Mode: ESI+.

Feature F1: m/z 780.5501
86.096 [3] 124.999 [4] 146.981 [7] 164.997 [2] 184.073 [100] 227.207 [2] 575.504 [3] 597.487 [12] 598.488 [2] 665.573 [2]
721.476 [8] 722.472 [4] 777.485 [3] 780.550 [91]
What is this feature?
Ion formula probably C42H80NNaO8P+. Likely class: Glycerophospholipids. RT = 654 s.
Assigned peaks: 780.550 precursor; 722.472 C38H70NNaO8P+; 721.476 C39H71NaO8P+; 146.981 C2H5NaO4P+

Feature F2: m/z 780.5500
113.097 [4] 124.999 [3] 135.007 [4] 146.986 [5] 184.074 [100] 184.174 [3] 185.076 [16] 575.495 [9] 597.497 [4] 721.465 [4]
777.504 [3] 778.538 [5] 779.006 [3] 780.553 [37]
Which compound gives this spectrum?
Likely the lipid PC 36:5 (C44H78NO8P, [M+H]+). RT = 690 s

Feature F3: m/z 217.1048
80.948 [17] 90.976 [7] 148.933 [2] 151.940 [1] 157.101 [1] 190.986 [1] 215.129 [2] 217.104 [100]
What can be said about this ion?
Likely inorganic or metal-containing ion. RT = 822 s

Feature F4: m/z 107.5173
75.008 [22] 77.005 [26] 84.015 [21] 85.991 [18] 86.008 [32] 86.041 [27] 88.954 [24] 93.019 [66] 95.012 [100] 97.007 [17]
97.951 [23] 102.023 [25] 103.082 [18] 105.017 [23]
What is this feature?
Not annotated. RT = 896 s

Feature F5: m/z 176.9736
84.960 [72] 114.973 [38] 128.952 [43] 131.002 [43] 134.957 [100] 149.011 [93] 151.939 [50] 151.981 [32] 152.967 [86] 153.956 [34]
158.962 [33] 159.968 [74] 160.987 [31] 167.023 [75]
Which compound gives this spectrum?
Precursor loses H2O to 158.962. RT = 899 s

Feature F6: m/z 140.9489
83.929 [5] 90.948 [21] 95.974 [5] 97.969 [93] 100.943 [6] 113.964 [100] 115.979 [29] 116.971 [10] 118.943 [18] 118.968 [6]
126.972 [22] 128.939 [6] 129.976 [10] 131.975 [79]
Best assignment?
Likely inorganic or metal-containing ion. RT = 899 s

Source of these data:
Source: Mus musculus
Instrument: Bruker impact HD (Q-TOF)
This injection: time: embryonic day 15.5
Study: Maternal and fetal metabolites during MIA (mosue) E15.5
MassIVE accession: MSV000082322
